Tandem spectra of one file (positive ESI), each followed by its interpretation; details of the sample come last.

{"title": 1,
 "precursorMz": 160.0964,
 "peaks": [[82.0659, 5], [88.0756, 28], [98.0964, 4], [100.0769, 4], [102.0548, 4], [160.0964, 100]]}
By mass alone: 102.0548 C4H8NO2+, 98.0964 C6H12N+, 88.0756 C4H10NO+. Tentative formulas, best first: C7H14NO3+ (score 0.17, explains 70%). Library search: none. Eluted at 0.2 min.

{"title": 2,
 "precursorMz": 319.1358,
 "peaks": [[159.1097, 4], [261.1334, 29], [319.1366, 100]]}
Ion formula probably C12H24NaO8+. This scan alone may not settle the call. Eluted at 2.1 min.
Peak formulas, by exact mass: 261.1334: C12H21O6+ (loss of H3NaO2); 319.1366: C12H24NaO8+ (precursor)

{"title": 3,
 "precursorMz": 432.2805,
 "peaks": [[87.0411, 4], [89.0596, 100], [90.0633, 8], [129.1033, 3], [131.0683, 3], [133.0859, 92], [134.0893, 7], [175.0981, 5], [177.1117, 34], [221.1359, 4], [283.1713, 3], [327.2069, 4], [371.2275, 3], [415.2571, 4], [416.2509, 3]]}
Likely Nonaethylene glycol, OCCOCCOCCOCCOCCOCCOCCOCCOCCO (C18H38O10, [M+NH4]+). Eluted at 3.0 min.
Chance of each structure for C18H38O10 [M+NH4]+: Nonaethylene glycol, OCCOCCOCCOCCOCCOCCOCCOCCOCCO (88%); something else (12%)
Peak formulas, by exact mass: 89.0596: C4H9O2+; 133.0859: C6H13O3+; 177.1117: C8H17O4+

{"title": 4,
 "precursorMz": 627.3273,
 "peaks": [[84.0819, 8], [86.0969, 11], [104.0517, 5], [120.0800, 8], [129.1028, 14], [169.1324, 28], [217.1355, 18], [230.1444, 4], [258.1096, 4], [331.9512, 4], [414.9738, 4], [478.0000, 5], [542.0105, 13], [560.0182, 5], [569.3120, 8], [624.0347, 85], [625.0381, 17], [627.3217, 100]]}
By mass alone: 120.0800 C8H10N+, 86.0969 C5H12N+. No confident formula. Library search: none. Eluted at 3.5 min.

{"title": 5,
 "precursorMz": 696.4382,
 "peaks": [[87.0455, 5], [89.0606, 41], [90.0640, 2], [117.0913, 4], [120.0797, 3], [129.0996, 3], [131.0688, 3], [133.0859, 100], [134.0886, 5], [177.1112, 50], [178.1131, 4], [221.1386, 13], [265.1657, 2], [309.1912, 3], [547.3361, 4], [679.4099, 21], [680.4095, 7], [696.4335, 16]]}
Likely HO-PEG15-OH, OCCOCCOCCOCCOCCOCCOCCOCCOCCOCCOCCOCCOCCOCCOCCO (C30H62O16, [M+NH4]+). Eluted at 3.6 min.
Chance of each structure for C30H62O16 [M+NH4]+: HO-PEG15-OH, OCCOCCOCCOCCOCCOCCOCCOCCOCCOCCOCCOCCOCCOCCOCCO (75%); something else (25%)
Peak formulas, by exact mass: 89.0606: C4H9O2+; 133.0859: C6H13O3+; 177.1112: C8H17O4+; 221.1386: C10H21O5+; 679.4099: C30H63O16+ (loss of NH3); 696.4335: C30H66NO16+ (precursor)

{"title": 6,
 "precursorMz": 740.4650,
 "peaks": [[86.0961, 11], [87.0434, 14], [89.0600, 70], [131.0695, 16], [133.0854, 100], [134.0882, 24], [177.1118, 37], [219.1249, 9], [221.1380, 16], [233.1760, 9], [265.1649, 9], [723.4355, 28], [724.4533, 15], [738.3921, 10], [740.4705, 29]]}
Tentatively HO-PEG16-OH, OCCOCCOCCOCCOCCOCCOCCOCCOCCOCCOCCOCCOCCOCCOCCOCCO (C32H66O17, [M+NH4]+). Eluted at 3.7 min.
Chance of each structure for C32H66O17 [M+NH4]+: HO-PEG16-OH, OCCOCCOCCOCCOCCOCCOCCOCCOCCOCCOCCOCCOCCOCCOCCOCCO (67%); something else (33%)
Peak formulas, by exact mass: 87.0434: C4H7O2+; 89.0600: C4H9O2+; 131.0695: C6H11O3+; 133.0854: C6H13O3+; 177.1118: C8H17O4+; 221.1380: C10H21O5+; 265.1649: C12H25O6+; 723.4355: C32H67O17+ (loss of NH3); 740.4705: C32H70NO17+ (precursor)

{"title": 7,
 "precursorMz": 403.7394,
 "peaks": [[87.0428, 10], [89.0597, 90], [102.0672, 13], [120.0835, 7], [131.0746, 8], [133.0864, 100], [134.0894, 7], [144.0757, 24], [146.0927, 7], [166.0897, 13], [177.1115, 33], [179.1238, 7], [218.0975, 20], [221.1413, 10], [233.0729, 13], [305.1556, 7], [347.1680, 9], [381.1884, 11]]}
By mass alone: 133.0864 C6H13O3+, 89.0597 C4H9O2+. No confident formula. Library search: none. Eluted at 3.7 min.

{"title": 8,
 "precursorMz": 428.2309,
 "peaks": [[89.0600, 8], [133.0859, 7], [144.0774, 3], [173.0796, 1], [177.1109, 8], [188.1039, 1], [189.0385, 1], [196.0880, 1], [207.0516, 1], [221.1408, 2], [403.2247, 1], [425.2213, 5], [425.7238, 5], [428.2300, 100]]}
By mass alone: 133.0859 C6H13O3+, 89.0600 C4H9O2+. No confident formula. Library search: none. Eluted at 3.7 min.

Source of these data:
Organism: Homo sapiens
Mass spectrometer: maXis
Preparation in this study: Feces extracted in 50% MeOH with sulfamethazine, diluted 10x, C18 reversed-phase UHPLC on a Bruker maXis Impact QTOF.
Sample metadata: material: feces; method: C18 RP-UHPLC, Bruker maXis Impact; extract: 50% methanol; clinical group: HIV infection with opioid and methamphetamine addiction; treatment: with buffer
Study: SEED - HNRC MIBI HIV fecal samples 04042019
Tags: CMI, SEED, HIV, fecal, Human
Accession: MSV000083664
